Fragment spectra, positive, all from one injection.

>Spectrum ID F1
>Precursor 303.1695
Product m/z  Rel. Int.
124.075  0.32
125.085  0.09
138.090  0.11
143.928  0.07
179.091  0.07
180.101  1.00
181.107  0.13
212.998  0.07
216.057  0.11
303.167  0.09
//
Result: Ion formula probably C17H23N2O3+. Eluted at 196 s.
Assigned peaks: 124.075: C7H10NO+ | 138.090: C8H12NO+ | 180.101: C10H14NO2+ | 303.167: precursor

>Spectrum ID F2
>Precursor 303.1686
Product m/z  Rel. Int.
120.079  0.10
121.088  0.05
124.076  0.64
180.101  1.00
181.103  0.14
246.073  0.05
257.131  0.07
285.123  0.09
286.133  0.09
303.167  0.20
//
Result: Ion formula probably C17H23N2O3+. Eluted at 197 s.
Assigned peaks: 120.079: C8H10N+ | 124.076: C7H10NO+ | 180.101: C10H14NO2+ | 303.167: precursor

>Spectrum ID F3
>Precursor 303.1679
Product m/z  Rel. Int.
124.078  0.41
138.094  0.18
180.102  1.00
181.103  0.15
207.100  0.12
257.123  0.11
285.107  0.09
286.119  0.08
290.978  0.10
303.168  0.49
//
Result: C17H23N2O3+; most likely C17H22N2O3 as [M+H]+. No structure assigned. A better scan would help confirm this. Eluted at 198 s.
Assigned peaks: 180.102: C10H14NO2+ | 207.100: C12H15O3+ loss of C5H8N2 | 303.168: precursor

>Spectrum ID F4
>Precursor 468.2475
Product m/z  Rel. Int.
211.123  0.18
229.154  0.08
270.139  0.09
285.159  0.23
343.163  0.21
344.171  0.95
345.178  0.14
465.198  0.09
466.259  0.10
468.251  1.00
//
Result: Tentative formulas, best first: C26H34N3O5+ 0.12. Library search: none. Eluted at 200 s.

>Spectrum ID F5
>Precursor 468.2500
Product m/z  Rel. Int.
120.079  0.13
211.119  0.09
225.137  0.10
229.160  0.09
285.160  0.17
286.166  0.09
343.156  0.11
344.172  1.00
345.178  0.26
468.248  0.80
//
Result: Tentative formulas, best first: C26H34N3O5+ 0.18. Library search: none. Eluted at 202 s.

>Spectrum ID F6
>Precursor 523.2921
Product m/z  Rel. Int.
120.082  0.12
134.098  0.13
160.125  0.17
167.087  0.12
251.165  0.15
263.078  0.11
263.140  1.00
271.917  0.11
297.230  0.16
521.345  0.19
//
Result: Ion formula probably C29H39N4O5+. A better scan would help confirm this. Eluted at 207 s.
Assigned peaks: 120.082: C8H10N+ | 251.165: C15H23O3+

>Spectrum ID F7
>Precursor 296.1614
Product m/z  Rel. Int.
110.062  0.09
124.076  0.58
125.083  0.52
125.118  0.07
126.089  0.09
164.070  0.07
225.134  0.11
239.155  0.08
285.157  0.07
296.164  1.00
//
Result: Ion formula probably C19H22NO2+. A better scan would help confirm this. Eluted at 215 s.
Assigned peaks: 124.076: C7H10NO+ | 164.070: C9H10NO2+ | 296.164: precursor

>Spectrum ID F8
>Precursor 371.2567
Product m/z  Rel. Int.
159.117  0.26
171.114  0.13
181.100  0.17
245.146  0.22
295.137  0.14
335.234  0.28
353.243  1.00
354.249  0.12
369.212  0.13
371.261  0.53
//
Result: Mass differences fit 2 H2O to 335.234. Low-mass fragments fit 159.117 C12H15+. Tentative formulas, best first: C19H35N2O5+ 0.13. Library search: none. Eluted at 218 s.

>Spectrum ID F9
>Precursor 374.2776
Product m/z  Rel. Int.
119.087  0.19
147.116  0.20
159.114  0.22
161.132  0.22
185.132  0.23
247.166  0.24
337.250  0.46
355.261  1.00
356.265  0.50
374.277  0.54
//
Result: Mass differences fit H2O to 356.265. Formula: undetermined. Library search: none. Eluted at 220 s.

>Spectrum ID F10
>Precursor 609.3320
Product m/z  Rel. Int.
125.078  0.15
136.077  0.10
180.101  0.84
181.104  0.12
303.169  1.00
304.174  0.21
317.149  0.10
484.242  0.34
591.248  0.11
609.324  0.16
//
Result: Ion formula probably C33H45N4O7+. A better scan would help confirm this. Eluted at 229 s.
Assigned peaks: 180.101: C10H14NO2+ | 317.149: C17H21N2O4+ | 484.242: C26H34N3O6+ | 609.324: precursor

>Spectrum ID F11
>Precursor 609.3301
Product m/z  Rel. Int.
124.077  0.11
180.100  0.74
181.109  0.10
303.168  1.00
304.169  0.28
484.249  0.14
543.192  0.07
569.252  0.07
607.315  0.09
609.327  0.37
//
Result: C33H45N4O7+; most likely C33H44N4O7 as [M+H]+. No structure assigned. Likely class: Tetrapyrroles and derivatives. A better scan would help confirm this. Eluted at 230 s.
Chance of each structure for C33H44N4O7 [M+H]+: CCC1=C(C)C(Cc2[nH]c(Cc3[nH]c(CC4NC(=O)C(C)=C4CCO)c(C)c3CCC(=O)O)c(CCC(=O)O)c2C)NC1=O, p=0.25 | CC=C1C(=O)NC(Cc2[nH]c(Cc3[nH]c(=CC4NC(=O)C(C)C4CC)c(=CO)c3CCC(=O)O)c(CCC(=O)O)c2C)C1C, p=0.03 | CCC1C(=O)NC(Cc2[nH]c(Cc3[nH]c(C=C4NC(=O)C(C)C4CC)c(C)c3CCC(=O)O)c(CCC(=O)O)c2C)C1=CO, p=0.03 | something else, p=0.69
Assigned peaks: 124.077: C7H10NO+ | 304.169: C21H22NO+ | 609.327: precursor

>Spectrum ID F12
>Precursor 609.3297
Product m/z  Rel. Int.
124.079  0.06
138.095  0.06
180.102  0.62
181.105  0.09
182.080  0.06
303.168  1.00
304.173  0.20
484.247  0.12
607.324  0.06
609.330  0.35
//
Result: C33H45N4O7+; most likely C33H44N4O7 as [M+H]+. No structure assigned. Likely class: Tetrapyrroles and derivatives. A better scan would help confirm this. Eluted at 231 s.
Chance of each structure for C33H44N4O7 [M+H]+: CCC1=C(C)C(Cc2[nH]c(Cc3[nH]c(CC4NC(=O)C(C)=C4CCO)c(C)c3CCC(=O)O)c(CCC(=O)O)c2C)NC1=O, p=0.25 | CC=C1C(=O)NC(Cc2[nH]c(Cc3[nH]c(=CC4NC(=O)C(C)C4CC)c(=CO)c3CCC(=O)O)c(CCC(=O)O)c2C)C1C, p=0.03 | CCC1C(=O)NC(Cc2[nH]c(Cc3[nH]c(C=C4NC(=O)C(C)C4CC)c(C)c3CCC(=O)O)c(CCC(=O)O)c2C)C1=CO, p=0.03 | something else, p=0.69
Assigned peaks: 180.102: C10H14NO2+ | 182.080: C9H12NO3+

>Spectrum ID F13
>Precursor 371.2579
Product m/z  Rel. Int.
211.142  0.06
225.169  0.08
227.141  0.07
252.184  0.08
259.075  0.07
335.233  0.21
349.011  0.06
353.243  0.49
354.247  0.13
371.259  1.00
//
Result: Ion formula probably C24H35O3+. Eluted at 232 s.

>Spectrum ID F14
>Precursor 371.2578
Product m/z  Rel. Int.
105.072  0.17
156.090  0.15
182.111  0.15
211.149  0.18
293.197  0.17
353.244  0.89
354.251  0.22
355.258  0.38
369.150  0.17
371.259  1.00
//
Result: Ion formula probably C24H35O3+. Some main peaks are unassigned, so the spectrum may be mixed. Eluted at 232 s.

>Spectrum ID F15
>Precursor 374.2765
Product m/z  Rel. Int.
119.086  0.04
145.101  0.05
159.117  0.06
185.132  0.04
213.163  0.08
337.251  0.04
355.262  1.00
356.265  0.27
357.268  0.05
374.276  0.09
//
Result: Low-mass fragments fit 159.117 C12H15+. Tentative formulas, best first: C22H36N3O2+ 0.15. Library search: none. Eluted at 236 s.

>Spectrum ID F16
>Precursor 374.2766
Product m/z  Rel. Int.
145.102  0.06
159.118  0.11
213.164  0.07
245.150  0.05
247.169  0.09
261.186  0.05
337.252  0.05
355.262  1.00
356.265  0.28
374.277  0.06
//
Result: Low-mass fragments fit 145.102 C11H13+. Tentative formulas, best first: C22H36N3O2+ 0.16. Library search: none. Eluted at 237 s.

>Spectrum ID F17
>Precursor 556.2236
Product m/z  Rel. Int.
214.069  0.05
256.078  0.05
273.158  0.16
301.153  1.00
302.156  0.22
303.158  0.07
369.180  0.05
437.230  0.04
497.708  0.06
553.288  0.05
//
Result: Tentative formulas, best first: C22H38NO15+ 0.21. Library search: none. Eluted at 240 s.

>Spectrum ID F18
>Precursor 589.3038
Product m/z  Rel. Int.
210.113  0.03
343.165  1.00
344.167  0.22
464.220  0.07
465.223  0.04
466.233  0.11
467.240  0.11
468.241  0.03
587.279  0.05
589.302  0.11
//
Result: [M+H]+ of C33H40N4O6; best candidate, uncertain: C=CC1=C(C)C(CC2=NC(=Cc3[nH]c(CC4NC(=O)C(C)=C4CC)c(C)c3CCC(=O)O)C(CCC(=O)O)=C2C)NC1=O. Likely class: Tetrapyrroles and derivatives. Eluted at 241 s.
Chance of each structure for C33H40N4O6 [M+H]+: C=CC1=C(C)C(CC2=NC(=Cc3[nH]c(CC4NC(=O)C(C)=C4CC)c(C)c3CCC(=O)O)C(CCC(=O)O)=C2C)NC1=O, p=0.56 | something else, p=0.44
Assigned peaks: 343.165: C19H23N2O4+ | 465.223: C28H33O6+ | 589.302: precursor

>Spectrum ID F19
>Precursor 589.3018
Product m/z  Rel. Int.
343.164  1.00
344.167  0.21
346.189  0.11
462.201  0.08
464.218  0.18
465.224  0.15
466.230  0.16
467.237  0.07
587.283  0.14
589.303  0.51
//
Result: [M+H]+ of C33H40N4O6; best candidate, uncertain: C=CC1=C(C)C(CC2=NC(=Cc3[nH]c(CC4NC(=O)C(C)=C4CC)c(C)c3CCC(=O)O)C(CCC(=O)O)=C2C)NC1=O. Likely class: Tetrapyrroles and derivatives. Eluted at 243 s.
Chance of each structure for C33H40N4O6 [M+H]+: C=CC1=C(C)C(CC2=NC(=Cc3[nH]c(CC4NC(=O)C(C)=C4CC)c(C)c3CCC(=O)O)C(CCC(=O)O)=C2C)NC1=O, p=0.56 | something else, p=0.44
Assigned peaks: 346.189: C22H24N3O+ | 465.224: C28H33O6+ | 466.230: C26H32N3O5+ | 589.303: precursor

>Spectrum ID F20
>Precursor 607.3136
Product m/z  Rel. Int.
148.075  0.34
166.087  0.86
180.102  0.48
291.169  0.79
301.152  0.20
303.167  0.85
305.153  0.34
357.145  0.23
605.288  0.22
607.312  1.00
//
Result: C33H43N4O7+; most likely C33H42N4O7 as [M+H]+. No structure assigned. Likely class: Tetrapyrroles and derivatives. Eluted at 247 s.
Assigned peaks: 148.075: C9H10NO+ | 166.087: C9H12NO2+ | 180.102: C10H14NO2+ | 303.167: C12H23N4O5+ | 305.153: C21H21O2+ | 607.312: precursor

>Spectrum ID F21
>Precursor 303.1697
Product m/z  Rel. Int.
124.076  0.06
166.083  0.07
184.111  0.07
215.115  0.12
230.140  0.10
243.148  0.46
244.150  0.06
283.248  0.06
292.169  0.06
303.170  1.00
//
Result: C17H23N2O3+; most likely C17H22N2O3 as [M+H]+. No structure assigned. A better scan would help confirm this. Eluted at 249 s.
Chance of each structure for C17H22N2O3 [M+H]+: CCC1=C(C)C(=O)NC1=Cc1[nH]c(C)c(CCC(=O)O)c1C, p=0.19 | CCC1=C(C)C(=O)NC1=Cc1cc(C)c(CCCC(=O)O)[nH]1, p=0.09 | CCC1=C(CC)C(=Cc2[nH]cc(CCC(=O)O)c2C)NC1=O, p=0.09 | CC=C1C(=Cc2[nH]cc(CCC(=O)OC)c2C)NC(=O)C1C, p=0.08 | CCC1=C(C)C(=Cc2[nH]cc(CCC(=O)OC)c2C)NC1=O, p=0.04 | something else, p=0.51
Assigned peaks: 124.076: C7H10NO+ | 184.111: C13H14N+ | 243.148: C15H19N2O+ loss of C2H4O2 | 303.170: precursor

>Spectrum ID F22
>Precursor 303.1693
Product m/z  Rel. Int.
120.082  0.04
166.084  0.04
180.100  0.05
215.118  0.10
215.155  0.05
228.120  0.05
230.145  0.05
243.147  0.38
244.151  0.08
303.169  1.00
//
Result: Tentatively CCC1=C(C)C(=O)NC1=Cc1[nH]c(C)c(CCC(=O)O)c1C or a related isomer (C17H22N2O3, [M+H]+). A better scan would help confirm this. Eluted at 250 s.
Chance of each structure for C17H22N2O3 [M+H]+: CCC1=C(C)C(=O)NC1=Cc1[nH]c(C)c(CCC(=O)O)c1C, p=0.21 | CCC1=C(CC)C(=Cc2[nH]cc(CCC(=O)O)c2C)NC1=O, p=0.08 | CCC1=C(C)C(=O)NC1=Cc1cc(C)c(CCCC(=O)O)[nH]1, p=0.06 | CCC1=C(C)C(=Cc2[nH]cc(CCC(=O)OC)c2C)NC1=O, p=0.05 | CCC1=C(C)C(=O)NC1=Cc1[nH]cc(CCC(=O)OC)c1C, p=0.03 | something else, p=0.57
Assigned peaks: 120.082: C8H10N+ | 180.100: C10H14NO2+ | 215.118: C13H15N2O+ loss of C4H8O2 | 215.155: C14H19N2+ loss of C3H4O3 | 243.147: C15H19N2O+ loss of C2H4O2 | 303.169: precursor

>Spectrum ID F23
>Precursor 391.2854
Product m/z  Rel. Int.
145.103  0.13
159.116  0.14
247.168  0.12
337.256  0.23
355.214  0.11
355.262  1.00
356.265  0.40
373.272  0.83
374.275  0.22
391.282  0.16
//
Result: [M+H-H2O]+ of C24H40O5; probably cholic acid, CC(CCC(=O)O)C1CCC2C3C(O)CC4CC(O)CCC4(C)C3CC(O)C12C or a near isomer. Likely class: Steroids and steroid derivatives. Eluted at 250 s.
Chance of each structure: cholic acid, CC(CCC(=O)O)C1CCC2C3C(O)CC4CC(O)CCC4(C)C3CC(O)C12C as [M+H-H2O]+, p=0.35 | CC(CCC(=O)O)C1CCC2C3CCC4CC(O)CCC4(C)C34OC4CC12C as [M+H]+, p=0.04 | 3beta-Hydroxy-11-oxo-5beta-cholan-24-oic Acid, CC(CCC(=O)O)C1CCC2C3CCC4CC(O)CCC4(C)C3C(=O)CC12C as [M+H]+, p=0.04 | CC(CCC(=O)O)C1CCC2C3C(O)CC4CC(O)CCC4(C)C3C(O)CC12C as [M+H-H2O]+, p=0.04 | 3alpha,12alpha,15alpha-Trihydroxy-5beta-cholan-24-oic Acid, CC(CCC(=O)O)C1CC(O)C2C3CCC4CC(O)CCC4(C)C3CC(O)C12C as [M+H-H2O]+, p=0.04 | something else, p=0.49
Assigned peaks: 159.116: C12H15+ | 247.168: C16H23O2+ | 337.256: C24H33O+ loss of 3 H2O | 355.262: C24H35O2+ loss of 2 H2O | 373.272: C24H37O3+ loss of H2O | 391.282: precursor

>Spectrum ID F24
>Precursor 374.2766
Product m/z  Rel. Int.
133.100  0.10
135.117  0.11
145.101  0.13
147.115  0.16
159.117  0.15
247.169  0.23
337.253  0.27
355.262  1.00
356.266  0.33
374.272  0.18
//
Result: Low-mass fragments fit 159.117 C12H15+, 145.101 C11H13+, 135.117 C10H15+. Tentative formulas, best first: C22H36N3O2+ 0.20. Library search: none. Eluted at 250 s.

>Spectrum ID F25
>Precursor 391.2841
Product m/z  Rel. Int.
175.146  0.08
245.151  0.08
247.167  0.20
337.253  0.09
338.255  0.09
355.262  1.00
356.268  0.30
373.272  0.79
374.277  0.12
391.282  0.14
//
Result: [M+H-H2O]+ of C24H40O5; probably cholic acid, CC(CCC(=O)O)C1CCC2C3C(O)CC4CC(O)CCC4(C)C3CC(O)C12C or a near isomer. Likely class: Steroids and steroid derivatives. Eluted at 251 s.
Chance of each structure: cholic acid, CC(CCC(=O)O)C1CCC2C3C(O)CC4CC(O)CCC4(C)C3CC(O)C12C as [M+H-H2O]+, p=0.35 | CC(CCC(=O)O)C1CCC2C3CCC4CC(O)CCC4(C)C34OC4CC12C as [M+H]+, p=0.04 | 3beta-Hydroxy-11-oxo-5beta-cholan-24-oic Acid, CC(CCC(=O)O)C1CCC2C3CCC4CC(O)CCC4(C)C3C(=O)CC12C as [M+H]+, p=0.04 | CC(CCC(=O)O)C1CCC2C3C(O)CC4CC(O)CCC4(C)C3C(O)CC12C as [M+H-H2O]+, p=0.04 | 3alpha,12alpha,15alpha-Trihydroxy-5beta-cholan-24-oic Acid, CC(CCC(=O)O)C1CC(O)C2C3CCC4CC(O)CCC4(C)C3CC(O)C12C as [M+H-H2O]+, p=0.04 | something else, p=0.49
Assigned peaks: 175.146: C13H19+ | 245.151: C16H21O2+ | 247.167: C16H23O2+ | 337.253: C24H33O+ loss of 3 H2O | 355.262: C24H35O2+ loss of 2 H2O | 373.272: C24H37O3+ loss of H2O | 391.282: precursor

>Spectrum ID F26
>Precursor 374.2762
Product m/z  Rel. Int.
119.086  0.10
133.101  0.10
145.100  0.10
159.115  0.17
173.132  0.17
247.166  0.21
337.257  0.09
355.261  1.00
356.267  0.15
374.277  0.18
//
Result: Mass differences fit H2O to 356.267. Low-mass fragments fit 119.086 C9H11+. Tentative formulas, best first: C22H36N3O2+ 0.09. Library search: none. Eluted at 251 s.

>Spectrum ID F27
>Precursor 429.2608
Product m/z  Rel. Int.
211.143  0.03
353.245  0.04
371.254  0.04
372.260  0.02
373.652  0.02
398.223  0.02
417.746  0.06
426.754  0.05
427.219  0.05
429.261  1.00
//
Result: Ion formula probably C24H38NaO5+. A better scan would help confirm this. Eluted at 255 s.

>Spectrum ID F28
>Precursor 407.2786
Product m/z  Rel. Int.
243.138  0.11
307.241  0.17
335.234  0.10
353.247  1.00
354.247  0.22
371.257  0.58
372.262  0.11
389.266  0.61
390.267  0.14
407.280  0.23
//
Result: [M+H]+ of C24H38O5; best candidate, uncertain: 3-alpha-7-beta-12-keto, CC(CCC(=O)O)C1CCC2C3C(O)CC4CC(O)CCC4(C)C3CC(=O)C12C. Likely class: Steroids and steroid derivatives. Eluted at 256 s.
Chance of each structure for C24H38O5 [M+H]+: 3-alpha-7-beta-12-keto, CC(CCC(=O)O)C1CCC2C3C(O)CC4CC(O)CCC4(C)C3CC(=O)C12C, p=0.55 | 3alpha,12beta-Dihydroxy-11-oxo-5beta-cholan-24-oic Acid, CC(CCC(=O)O)C1CCC2C3CCC4CC(O)CCC4(C)C3C(=O)C(O)C12C, p=0.05 | CC(CCC(=O)O)C1CC(=O)C2C3CCC4CC(O)CCC4(C)C3CC(O)C12C, p=0.04 | something else, p=0.36
Assigned peaks: 307.241: C23H31+ | 335.234: C24H31O+ loss of H8O4 | 353.247: C24H33O2+ loss of 3 H2O | 371.257: C24H35O3+ loss of 2 H2O | 389.266: C24H37O4+ loss of H2O | 407.280: precursor

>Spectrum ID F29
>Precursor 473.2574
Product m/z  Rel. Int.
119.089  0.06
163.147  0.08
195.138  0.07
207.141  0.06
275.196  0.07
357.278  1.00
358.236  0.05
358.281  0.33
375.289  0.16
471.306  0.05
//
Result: The ion is C24H41O7S+. Some main peaks are unassigned, so the spectrum may be mixed. Eluted at 264 s.

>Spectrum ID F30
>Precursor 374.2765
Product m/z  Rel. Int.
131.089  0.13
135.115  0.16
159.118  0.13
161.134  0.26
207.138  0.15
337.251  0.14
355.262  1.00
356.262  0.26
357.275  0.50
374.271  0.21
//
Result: Tentative formulas, best first: C22H36N3O2+ 0.12. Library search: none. Eluted at 266 s.

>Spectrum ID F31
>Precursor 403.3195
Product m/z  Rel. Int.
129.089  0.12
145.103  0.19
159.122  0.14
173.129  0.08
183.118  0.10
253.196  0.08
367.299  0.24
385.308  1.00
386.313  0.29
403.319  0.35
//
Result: C26H43O3+; most likely C26H42O3 as [M+H]+. No structure assigned. A better scan would help confirm this. Eluted at 267 s.
Assigned peaks: 129.089: C7H13O2+ | 183.118: C14H15+ | 367.299: C26H39O+ loss of 2 H2O | 385.308: C26H41O2+ loss of H2O | 403.319: precursor

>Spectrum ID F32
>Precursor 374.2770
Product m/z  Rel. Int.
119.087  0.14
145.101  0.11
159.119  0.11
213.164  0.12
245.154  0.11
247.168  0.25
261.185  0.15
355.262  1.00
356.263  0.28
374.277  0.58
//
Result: Low-mass fragments fit 145.101 C11H13+. Tentative formulas, best first: C22H36N3O2+ 0.22. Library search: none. Eluted at 271 s.

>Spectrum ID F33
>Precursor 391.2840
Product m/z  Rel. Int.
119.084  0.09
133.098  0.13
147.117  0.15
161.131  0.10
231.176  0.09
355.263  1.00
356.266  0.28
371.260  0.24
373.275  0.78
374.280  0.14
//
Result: Tentatively cholic acid, CC(CCC(=O)O)C1CCC2C3C(O)CC4CC(O)CCC4(C)C3CC(O)C12C or a related isomer (C24H40O5, [M+H-H2O]+). Likely class: Steroids and steroid derivatives. Eluted at 271 s.
Chance of each structure: 3beta-Hydroxy-11-oxo-5beta-cholan-24-oic Acid, CC(CCC(=O)O)C1CCC2C3CCC4CC(O)CCC4(C)C3C(=O)CC12C as [M+H]+, p=0.06 | cholic acid, CC(CCC(=O)O)C1CCC2C3C(O)CC4CC(O)CCC4(C)C3CC(O)C12C as [M+H-H2O]+, p=0.04 | 3a,7k-chenodeoxy-cholic-acid, CC(CCC(=O)O)C1CCC2C3C(=O)CC4CC(O)CCC4(C)C3CCC12C as [M+H]+, p=0.04 | something else, p=0.86
Assigned peaks: 119.084: C9H11+ | 147.117: C11H15+ | 161.131: C12H17+ | 231.176: C16H23O+ | 355.263: C24H35O2+ loss of 2 H2O | 373.275: C24H37O3+ loss of H2O

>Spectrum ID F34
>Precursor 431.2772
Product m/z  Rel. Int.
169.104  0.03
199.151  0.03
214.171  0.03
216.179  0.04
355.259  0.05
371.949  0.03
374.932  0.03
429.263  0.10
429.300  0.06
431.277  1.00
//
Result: Ion formula probably C24H40NaO5+. A better scan would help confirm this. Eluted at 271 s.

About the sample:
Organism: Homo sapiens
MS platform: impact
Run details: extract: ethanol-water (9:1); method: C18 reverse phase, ESI positive, Maxis Impact HD; material: feces; time: day 6; clinical group: healthy
Data set: Malawi Legume Study
Keywords: Stool, metabolomics
